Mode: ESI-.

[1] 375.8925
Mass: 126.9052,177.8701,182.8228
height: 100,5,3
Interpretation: Reads as inorganic or metal-containing ion. (p = 0.80). tR 0.6 min.

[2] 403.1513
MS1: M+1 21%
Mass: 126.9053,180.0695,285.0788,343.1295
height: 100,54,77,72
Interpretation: Best ion formula, uncertain: C20H23N2O7-. (p = 0.60). tR 6.4 min.
Fragment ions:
- 180.0695 C12H8N2-•
- 285.0788 C19H11NO2-•
- 343.1295 C18H19N2O5- (C2H4O2 lost)

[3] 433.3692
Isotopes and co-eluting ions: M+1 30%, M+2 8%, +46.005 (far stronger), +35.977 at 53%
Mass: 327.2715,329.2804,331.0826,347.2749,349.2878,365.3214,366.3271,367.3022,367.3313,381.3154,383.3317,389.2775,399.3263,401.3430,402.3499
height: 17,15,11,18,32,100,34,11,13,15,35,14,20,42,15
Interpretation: Best ion formula, uncertain: C28H49O3-. (p = 0.88). tR 11.0 min.
Fragment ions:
- 365.3214 C27H41- (CH8O3 lost)
- 367.3022 C26H39O- (C2H10O2 lost)
- 381.3154 C27H41O- (CH8O2 lost)
- 383.3317 C27H43O- (CH6O2 lost)
- 399.3263 C27H43O2- (CH6O lost)
- 401.3430 C27H45O2- (CH4O lost)
- 402.3499 C27H46O2-•

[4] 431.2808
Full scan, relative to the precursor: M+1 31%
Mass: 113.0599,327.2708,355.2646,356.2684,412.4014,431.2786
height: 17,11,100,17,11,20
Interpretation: Best ion formula, uncertain: C26H39O5-. (p = 0.87). tR 9.6 min.
Fragment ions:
- 113.0599 C6H9O2-
- 327.2708 C23H35O-
- 355.2646 C24H35O2- (C2H4O3 lost)
- 431.2786 C26H39O5- precursor

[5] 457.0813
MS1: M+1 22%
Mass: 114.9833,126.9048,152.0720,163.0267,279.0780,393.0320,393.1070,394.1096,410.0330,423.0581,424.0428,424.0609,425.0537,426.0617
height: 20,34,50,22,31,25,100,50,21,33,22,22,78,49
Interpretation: Neutral losses: CH4O to 425.0537. tR 6.5 min.

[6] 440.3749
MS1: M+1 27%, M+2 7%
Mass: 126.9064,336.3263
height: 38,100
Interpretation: The ion is C26H50NO4-. This scan alone may not settle the call. (p = 0.92). tR 10.6 min.
Fragment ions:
- 336.3263 C22H42NO-

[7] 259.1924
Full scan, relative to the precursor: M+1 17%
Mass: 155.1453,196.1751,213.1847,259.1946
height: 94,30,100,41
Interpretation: The ion is C14H27O4-. This scan alone may not settle the call. tR 6.1 min.

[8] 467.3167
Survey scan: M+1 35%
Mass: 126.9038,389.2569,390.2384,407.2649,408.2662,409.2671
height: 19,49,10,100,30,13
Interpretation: Best ion formula, uncertain: C30H43O4-. Some main peaks are unassigned, so the spectrum may be mixed. tR 10.5 min.

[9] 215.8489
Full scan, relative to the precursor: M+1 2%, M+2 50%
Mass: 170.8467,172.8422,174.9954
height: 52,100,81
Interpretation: Reads as inorganic or metal-containing ion. (p = 0.80). tR 0.8 min.

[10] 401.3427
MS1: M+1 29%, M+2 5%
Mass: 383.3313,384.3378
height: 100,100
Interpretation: Best ion formula, uncertain: C27H45O2-. Possibly formed in the source. (p = 0.89). tR 11.0 min.
Fragment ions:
- 383.3313 C27H43O- (H2O lost)

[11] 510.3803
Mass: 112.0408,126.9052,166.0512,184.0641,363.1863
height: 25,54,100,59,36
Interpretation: Best ion formula, uncertain: C29H52NO6-. Some main peaks are unassigned, so the spectrum may be mixed. tR 10.0 min.

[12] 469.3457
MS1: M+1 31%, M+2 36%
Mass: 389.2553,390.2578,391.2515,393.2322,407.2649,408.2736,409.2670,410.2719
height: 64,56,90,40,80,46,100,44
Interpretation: Best ion formula, uncertain: C28H50ClO3-. This ion alone may not settle the call. Some main peaks are unassigned, so the spectrum may be mixed. tR 11.0 min.

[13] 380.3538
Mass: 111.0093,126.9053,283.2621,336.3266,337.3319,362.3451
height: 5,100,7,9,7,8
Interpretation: The ion is C24H46NO2-. This ion alone may not settle the call. Some main peaks are unassigned, so the spectrum may be mixed. The spectrum may be mixed. tR 10.7 min.

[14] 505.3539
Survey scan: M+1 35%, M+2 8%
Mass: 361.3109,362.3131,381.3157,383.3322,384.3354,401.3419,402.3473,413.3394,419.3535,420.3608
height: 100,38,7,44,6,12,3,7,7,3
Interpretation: Best ion formula, uncertain: C30H49O6-. (p = 0.61). tR 8.3 min.
Fragment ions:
- 361.3109 C24H41O2-
- 381.3157 C27H41O-
- 383.3322 C27H43O-
- 401.3419 C27H45O2-
- 419.3535 C27H47O3- (C3H2O3 lost)

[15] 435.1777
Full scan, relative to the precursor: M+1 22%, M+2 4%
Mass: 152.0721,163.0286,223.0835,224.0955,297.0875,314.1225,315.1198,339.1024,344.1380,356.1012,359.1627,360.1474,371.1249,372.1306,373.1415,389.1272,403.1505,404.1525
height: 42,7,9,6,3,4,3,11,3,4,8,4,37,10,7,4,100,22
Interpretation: Neutral losses: CH4O to 403.1505. tR 6.5 min.

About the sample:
Source: Asparagopsis taxiformis
MS platform: Bruker timsTOF
Preparation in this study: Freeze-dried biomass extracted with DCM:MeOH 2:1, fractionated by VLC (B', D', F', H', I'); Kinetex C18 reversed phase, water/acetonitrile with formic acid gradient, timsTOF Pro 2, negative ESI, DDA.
Time: Summer
Sampling year: 2022
Material: gametophyte thalli
This injection: temp: 30
Dataset: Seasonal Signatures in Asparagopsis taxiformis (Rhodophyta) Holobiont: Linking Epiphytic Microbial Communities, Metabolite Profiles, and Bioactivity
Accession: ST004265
